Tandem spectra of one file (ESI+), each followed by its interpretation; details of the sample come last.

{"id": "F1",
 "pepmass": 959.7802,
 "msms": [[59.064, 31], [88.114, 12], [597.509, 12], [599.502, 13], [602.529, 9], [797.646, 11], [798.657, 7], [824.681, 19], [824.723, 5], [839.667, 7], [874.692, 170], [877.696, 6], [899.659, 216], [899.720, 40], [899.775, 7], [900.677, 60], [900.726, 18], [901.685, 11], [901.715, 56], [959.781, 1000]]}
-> Tentative composition C61H103N2O6+. Another ion of the same compound would help confirm this. Elutes at 9.8 min.

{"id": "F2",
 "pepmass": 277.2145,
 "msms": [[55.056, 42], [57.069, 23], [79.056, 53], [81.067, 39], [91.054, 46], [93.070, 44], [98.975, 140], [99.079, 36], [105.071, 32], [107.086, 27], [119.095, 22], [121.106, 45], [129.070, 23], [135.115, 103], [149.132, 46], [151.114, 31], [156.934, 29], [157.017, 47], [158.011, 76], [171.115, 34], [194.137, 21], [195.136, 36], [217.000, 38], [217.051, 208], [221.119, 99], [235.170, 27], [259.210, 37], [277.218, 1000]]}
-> Tentative composition C18H29O2+. Another ion of the same compound would help confirm this. Elutes at 9.4 min.

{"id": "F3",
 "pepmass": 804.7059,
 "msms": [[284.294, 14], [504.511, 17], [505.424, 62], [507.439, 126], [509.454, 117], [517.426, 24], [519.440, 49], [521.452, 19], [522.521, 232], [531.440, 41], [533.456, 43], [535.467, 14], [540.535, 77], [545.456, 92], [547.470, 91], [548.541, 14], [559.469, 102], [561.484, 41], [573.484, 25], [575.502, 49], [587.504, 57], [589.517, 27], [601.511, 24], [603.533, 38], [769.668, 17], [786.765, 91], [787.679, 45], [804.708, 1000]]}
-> The ion is C50H94NO6+. Likely class: Glycerolipids. Elutes at 9.7 min.
Annotated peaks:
  284.294: C18H38NO+
  505.424: C32H57O4+
  507.439: C32H59O4+
  509.454: C32H61O4+
  517.426: C33H57O4+
  519.440: C33H59O4+
  531.440: C34H59O4+
  533.456: C34H61O4+
  540.535: C34H70NO3+
  545.456: C35H61O4+
  547.470: C35H63O4+
  548.541: C36H70NO2+
  575.502: C37H67O4+
  587.504: C38H67O4+
  589.517: C38H69O4+
  601.511: C38H67NO4+•
  603.533: C39H71O4+
  769.668: C50H89O5+ (loss of H2O + NH3)
  787.679: C50H91O6+ (loss of NH3)
  804.708: C50H94NO6+ precursor

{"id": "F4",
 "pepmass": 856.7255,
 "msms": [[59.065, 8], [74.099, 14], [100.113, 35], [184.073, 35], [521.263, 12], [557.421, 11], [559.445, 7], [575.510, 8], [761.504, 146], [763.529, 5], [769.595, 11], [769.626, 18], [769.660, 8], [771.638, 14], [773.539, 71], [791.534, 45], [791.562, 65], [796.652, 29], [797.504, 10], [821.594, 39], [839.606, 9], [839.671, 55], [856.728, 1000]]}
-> Tentative composition C54H96NO6+. The selected precursor is its M+2 isotope peak. Elutes at 9.5 min.

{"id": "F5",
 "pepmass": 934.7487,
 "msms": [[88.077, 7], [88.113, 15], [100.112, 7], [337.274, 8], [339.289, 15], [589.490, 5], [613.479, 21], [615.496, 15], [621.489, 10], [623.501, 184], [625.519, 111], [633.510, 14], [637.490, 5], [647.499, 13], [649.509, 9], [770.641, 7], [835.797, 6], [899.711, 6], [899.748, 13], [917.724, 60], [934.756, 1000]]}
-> C59H100NO7+; most likely C59H96O7 as [M+NH4]+. No structure assigned. Likely class: Glycerolipids. Elutes at 9.5 min.
Annotated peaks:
  337.274: C21H37O3+
  339.289: C21H39O3+
  615.496: C39H67O5+
  621.489: C41H65O4+
  623.501: C41H67O4+
  625.519: C41H69O4+
  633.510: C39H69O6+
  917.724: C59H97O7+ (loss of NH3)
  934.756: C59H100NO7+ precursor

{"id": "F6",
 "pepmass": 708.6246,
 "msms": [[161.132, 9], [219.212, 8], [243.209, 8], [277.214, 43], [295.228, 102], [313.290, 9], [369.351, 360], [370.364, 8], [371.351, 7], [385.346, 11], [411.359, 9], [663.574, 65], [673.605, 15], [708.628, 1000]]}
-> [M+NH4]+ of C47H78O3; a weak lead is CCCCCc1oc(CCCCCCCCC(=O)OC2CCC3(C)C(=CCC4C3CCC3(C)C(C(C)CCCC(C)C)CCC43)C2)c(C)c1C or something close to it. Likely class: Steroids and steroid derivatives. Elutes at 9.4 min.
Annotated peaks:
  295.228: C18H31O3+
  369.351: C27H45+
  663.574: C45H75O3+ (loss of C2H7N)
  708.628: C47H82NO3+ precursor
Structure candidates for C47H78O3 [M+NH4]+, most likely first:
  CCCCCc1oc(CCCCCCCCC(=O)OC2CCC3(C)C(=CCC4C3CCC3(C)C(C(C)CCCC(C)C)CCC43)C2)c(C)c1C: 7%
  CCCCCCc1cc(C)c(CCCCCCCCC(=O)OC2CCC3(C)C(=CCC4C3CCC3(C)C(C(C)CCCC(C)C)CCC43)C2)o1: 6%
  CCCc1oc(CCCCCCCCCCC(=O)OC2CCC3(C)C(=CCC4C3CCC3(C)C(C(C)CCCC(C)C)CCC43)C2)c(C)c1C: 4%
  other: 83%

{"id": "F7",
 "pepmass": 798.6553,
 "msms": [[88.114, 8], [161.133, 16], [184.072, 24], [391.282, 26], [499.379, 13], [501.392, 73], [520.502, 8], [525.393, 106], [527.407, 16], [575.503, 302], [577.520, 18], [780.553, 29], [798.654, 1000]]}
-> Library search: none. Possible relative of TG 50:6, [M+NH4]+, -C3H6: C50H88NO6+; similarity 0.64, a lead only. No formula scored well. By mass alone: 161.133 C12H17+. Elutes at 9.3 min.

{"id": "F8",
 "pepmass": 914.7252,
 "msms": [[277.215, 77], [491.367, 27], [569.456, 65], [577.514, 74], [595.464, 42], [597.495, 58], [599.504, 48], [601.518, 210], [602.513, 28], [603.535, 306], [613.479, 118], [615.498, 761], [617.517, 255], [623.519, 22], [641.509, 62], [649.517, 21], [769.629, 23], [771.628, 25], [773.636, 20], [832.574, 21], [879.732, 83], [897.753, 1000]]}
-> The ion is C59H96NO6+. Likely class: Glycerolipids. A better scan would help confirm this. Elutes at 9.5 min.
Annotated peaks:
  277.215: C18H29O2+
  569.456: C37H61O4+
  599.504: C39H67O4+
  601.518: C39H69O4+
  603.535: C39H71O4+
  615.498: C39H67O5+
  617.517: C39H69O5+

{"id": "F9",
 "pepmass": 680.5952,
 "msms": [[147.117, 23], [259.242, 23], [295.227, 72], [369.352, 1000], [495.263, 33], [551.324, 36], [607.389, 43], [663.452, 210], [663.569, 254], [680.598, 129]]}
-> [M+NH4]+ of C45H74O3; a weak lead is CCCc1oc(CCCCCCCCC(=O)OC2CCC3(C)C(=CCC4C3CCC3(C)C(C(C)CCCC(C)C)CCC43)C2)c(C)c1C or something close to it. Likely class: Steroids and steroid derivatives. Elutes at 10.0 min.
Annotated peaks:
  295.227: C18H31O3+
  369.352: C27H45+
  663.569: C45H75O3+ (loss of NH3)
  680.598: C45H78NO3+ precursor

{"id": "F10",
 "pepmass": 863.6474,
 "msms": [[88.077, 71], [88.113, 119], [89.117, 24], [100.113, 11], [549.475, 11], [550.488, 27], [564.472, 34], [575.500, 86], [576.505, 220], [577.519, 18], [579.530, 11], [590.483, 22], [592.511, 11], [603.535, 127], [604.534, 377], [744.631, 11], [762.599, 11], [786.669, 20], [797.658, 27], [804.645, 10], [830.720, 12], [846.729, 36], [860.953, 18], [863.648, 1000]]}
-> Tentative composition C53H92KO6+. Elutes at 9.8 min.
Annotated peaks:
  575.500: C37H67O4+
  576.505: C39H69K+•
  577.519: C37H69O4+
  603.535: C39H71O4+
  604.534: C41H73K+•
  863.648: C53H92KO6+ precursor

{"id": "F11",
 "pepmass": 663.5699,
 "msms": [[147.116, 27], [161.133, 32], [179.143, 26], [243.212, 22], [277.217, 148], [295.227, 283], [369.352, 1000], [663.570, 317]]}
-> C45H75O3+; most likely C45H74O3 as [M+H]+. No structure assigned. Likely class: Steroids and steroid derivatives. Elutes at 9.4 min.
Annotated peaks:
  277.217: C18H29O2+
  295.227: C18H31O3+
  369.352: C27H45+
  663.570: C45H75O3+ precursor
Structure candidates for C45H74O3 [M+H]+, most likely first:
  CCCCCc1oc(CCCCCCC(=O)OC2CCC3(C)C(=CCC4C3CCC3(C)C(C(C)CCCC(C)C)CCC43)C2)c(C)c1C: 14%
  other: 86%

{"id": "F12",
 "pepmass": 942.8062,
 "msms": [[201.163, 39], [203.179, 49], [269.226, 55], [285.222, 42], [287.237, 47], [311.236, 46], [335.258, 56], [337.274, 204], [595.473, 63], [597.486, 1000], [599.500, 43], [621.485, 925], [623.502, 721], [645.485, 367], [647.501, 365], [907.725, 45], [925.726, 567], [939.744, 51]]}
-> The ion is C57H109NNaO7+. Another ion of the same compound would help confirm this. Elutes at 9.7 min.

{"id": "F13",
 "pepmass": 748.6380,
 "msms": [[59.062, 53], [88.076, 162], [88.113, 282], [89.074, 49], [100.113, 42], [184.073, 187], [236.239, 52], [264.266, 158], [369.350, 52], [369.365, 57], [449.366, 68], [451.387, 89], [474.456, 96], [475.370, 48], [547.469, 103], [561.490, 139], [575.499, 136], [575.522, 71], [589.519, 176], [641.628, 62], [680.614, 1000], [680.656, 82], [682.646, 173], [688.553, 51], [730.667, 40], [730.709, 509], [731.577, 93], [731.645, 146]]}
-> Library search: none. No formula scored well. By mass alone: 88.113 C5H14N+, 88.076 C4H10NO+. Elutes at 9.2 min.

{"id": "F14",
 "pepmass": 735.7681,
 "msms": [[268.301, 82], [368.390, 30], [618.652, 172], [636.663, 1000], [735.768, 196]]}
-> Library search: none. Ranked ion formulas (unconfirmed): C48H99N2O2+ (score 0.37, explains 87%). Elutes at 9.2 min.

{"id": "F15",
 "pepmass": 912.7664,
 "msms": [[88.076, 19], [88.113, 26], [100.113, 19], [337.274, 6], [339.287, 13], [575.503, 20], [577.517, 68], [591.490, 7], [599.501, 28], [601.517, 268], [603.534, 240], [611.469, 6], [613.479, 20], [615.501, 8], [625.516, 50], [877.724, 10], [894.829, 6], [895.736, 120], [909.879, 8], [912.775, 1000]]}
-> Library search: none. No formula scored well. By mass alone: 100.113 C6H14N+, 88.113 C5H14N+, 88.076 C4H10NO+. Elutes at 9.8 min.

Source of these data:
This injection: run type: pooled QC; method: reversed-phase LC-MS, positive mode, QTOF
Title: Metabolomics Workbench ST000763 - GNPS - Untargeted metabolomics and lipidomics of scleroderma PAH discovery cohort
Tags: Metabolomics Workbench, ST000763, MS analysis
